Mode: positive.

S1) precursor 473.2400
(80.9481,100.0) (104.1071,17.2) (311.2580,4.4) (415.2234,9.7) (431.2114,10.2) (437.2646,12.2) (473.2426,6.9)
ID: Neutral losses: HCl to 437.2646. Fragments with one fitting formula: 104.1071 C5H14NO+. Retention 5.7 min.

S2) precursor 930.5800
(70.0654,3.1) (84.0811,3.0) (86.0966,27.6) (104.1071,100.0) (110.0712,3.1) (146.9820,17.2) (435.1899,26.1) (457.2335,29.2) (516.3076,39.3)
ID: Fragments with one fitting formula: 104.1071 C5H14NO+, 86.0966 C5H12N+. Retention 5.8 min.

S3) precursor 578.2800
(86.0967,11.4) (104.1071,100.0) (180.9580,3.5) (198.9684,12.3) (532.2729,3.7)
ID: Fragments with one fitting formula: 104.1071 C5H14NO+, 86.0967 C5H12N+. Retention 5.8 min.

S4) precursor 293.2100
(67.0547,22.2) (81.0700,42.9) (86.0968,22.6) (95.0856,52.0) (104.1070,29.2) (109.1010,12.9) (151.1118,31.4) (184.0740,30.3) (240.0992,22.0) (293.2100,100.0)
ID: Fragments with one fitting formula: 109.1010 C8H13+, 104.1070 C5H14NO+, 95.0856 C7H11+, 86.0968 C5H12N+, 81.0700 C6H9+, 67.0547 C5H7+. Retention 6.1 min.

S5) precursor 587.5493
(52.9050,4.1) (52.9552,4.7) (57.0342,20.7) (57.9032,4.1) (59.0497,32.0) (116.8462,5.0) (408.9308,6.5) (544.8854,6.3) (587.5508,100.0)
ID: Likely N-[2-(hexadecanoylamino)ethyl]octadecanamide, CCCCCCCCCCCCCCCCCC(=O)NCCNC(=O)CCCCCCCCCCCCCCC or a close isomer (C36H72N2O2, [M+Na]+). Likely class: Fatty Acyls. This ion alone may not settle the call. Retention 9.0 min.
Peak formulas, by exact mass: 57.0342: C3H5O+; 59.0497: C3H7O+; 587.5508: precursor

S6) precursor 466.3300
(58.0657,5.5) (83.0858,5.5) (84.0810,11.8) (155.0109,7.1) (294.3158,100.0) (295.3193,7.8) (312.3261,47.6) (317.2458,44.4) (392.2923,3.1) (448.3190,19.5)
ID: C23H49NO6P+; most likely C23H48NO6P as [M+H]+. No structure assigned. Likely class: Glycerophospholipids. A better scan would help confirm this. Retention 6.9 min.
Peak formulas, by exact mass: 58.0657: C3H8N+; 83.0858: C6H11+; 84.0810: C5H10N+; 155.0109: C3H8O5P+; 294.3158: C20H40N+; 312.3261: C20H42NO+; 448.3190: C23H47NO5P+

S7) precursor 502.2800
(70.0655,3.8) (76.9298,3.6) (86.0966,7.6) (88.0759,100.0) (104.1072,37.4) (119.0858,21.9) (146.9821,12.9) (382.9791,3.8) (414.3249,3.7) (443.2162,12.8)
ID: Fragments with one fitting formula: 119.0858 C9H11+, 104.1072 C5H14NO+, 88.0759 C4H10NO+, 86.0966 C5H12N+. Retention 5.5 min.

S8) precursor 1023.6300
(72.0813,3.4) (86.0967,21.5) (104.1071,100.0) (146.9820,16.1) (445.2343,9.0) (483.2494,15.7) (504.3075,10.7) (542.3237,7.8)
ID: Fragments with one fitting formula: 104.1071 C5H14NO+, 86.0967 C5H12N+. Retention 6.0 min.

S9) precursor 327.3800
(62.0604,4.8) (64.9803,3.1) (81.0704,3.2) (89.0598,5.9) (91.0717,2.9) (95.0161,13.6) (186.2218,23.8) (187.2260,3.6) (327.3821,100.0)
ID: Tentative composition C22H48N+. What was isolated is the M+1 isotope of that ion. Retention 7.0 min.

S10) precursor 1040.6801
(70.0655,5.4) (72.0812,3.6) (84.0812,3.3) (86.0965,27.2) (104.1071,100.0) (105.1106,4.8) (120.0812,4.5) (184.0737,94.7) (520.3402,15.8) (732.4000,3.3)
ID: Tentative composition C52H101N2O14P2+. What was isolated is the M+1 isotope of that ion. Retention 6.0 min.

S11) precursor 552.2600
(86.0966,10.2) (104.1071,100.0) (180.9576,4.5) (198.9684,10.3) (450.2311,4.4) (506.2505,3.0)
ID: Fragments with one fitting formula: 104.1071 C5H14NO+, 86.0966 C5H12N+. Tentative formulas, best first: C26H43NNaO8S+ (68% of fragment height). Retention 5.5 min.

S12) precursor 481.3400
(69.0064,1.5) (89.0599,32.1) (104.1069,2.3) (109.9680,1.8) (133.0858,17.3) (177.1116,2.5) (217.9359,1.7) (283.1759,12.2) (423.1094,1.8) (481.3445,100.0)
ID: Fragments with one fitting formula: 104.1069 C5H14NO+, 89.0599 C4H9O2+. Retention 7.4 min.

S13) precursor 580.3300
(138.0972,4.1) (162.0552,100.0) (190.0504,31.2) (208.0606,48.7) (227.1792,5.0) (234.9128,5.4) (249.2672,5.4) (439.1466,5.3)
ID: Tentative formulas, best first: C31H50NO7S+ (73% of fragment height). If right, neutral C31H49NO7S, [M+H]+. Under C31H50NO7S+: fragment formulas: 227.1792 C17H23+, 208.0606 C10H10NO4+, 190.0504 C10H8NO3+, 162.0552 C9H8NO2+. Retention 5.2 min.

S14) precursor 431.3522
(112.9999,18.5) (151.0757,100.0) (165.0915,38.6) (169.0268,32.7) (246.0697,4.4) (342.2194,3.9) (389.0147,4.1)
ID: C28H47O3+; most likely C28H46O3 as [M+H]+. No structure assigned. Retention 7.4 min.
Chance of each structure for C28H46O3 [M+H]+: Cc1c(O)cc2c(c1C)OC(C)(CCCC(C)CCCC(C)CCCC(C)C=O)CC2 (in silico): 8%; Cc1c(O)cc2c(c1C)OC(C)(CCCC(C)CCCC(C)CCCC(C)C)CC2=O: 4%; Cc1c(O)cc2c(c1C)OC(C)(CCCC(C)CCCC(C)CCC1OC1(C)C)CC2 (in silico): 3%; something else: 85%
Peak formulas, by exact mass: 151.0757: C9H11O2+; 165.0915: C10H13O2+

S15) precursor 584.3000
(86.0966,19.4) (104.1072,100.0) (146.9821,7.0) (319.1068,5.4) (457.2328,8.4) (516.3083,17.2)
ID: Fragments with one fitting formula: 104.1072 C5H14NO+, 86.0966 C5H12N+. Retention 5.9 min.

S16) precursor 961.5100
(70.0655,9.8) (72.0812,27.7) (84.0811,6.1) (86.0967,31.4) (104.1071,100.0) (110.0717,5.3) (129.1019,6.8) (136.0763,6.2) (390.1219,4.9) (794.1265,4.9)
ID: Fragments with one fitting formula: 136.0763 C8H10NO+, 110.0717 C5H8N3+, 104.1071 C5H14NO+, 86.0967 C5H12N+, 84.0811 C5H10N+, 72.0812 C4H10N+, 70.0655 C4H8N+. Retention 5.8 min.

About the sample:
Organism: Mus musculus
Instrument: Q Exactive
Run details: method: reverse phase C18, positive ESI, Q Exactive; material: colon; extract: methanol-water (1:1)
Study: ABX 3D Mouse Plates 1-16
Keywords: 3DMouse
Accession: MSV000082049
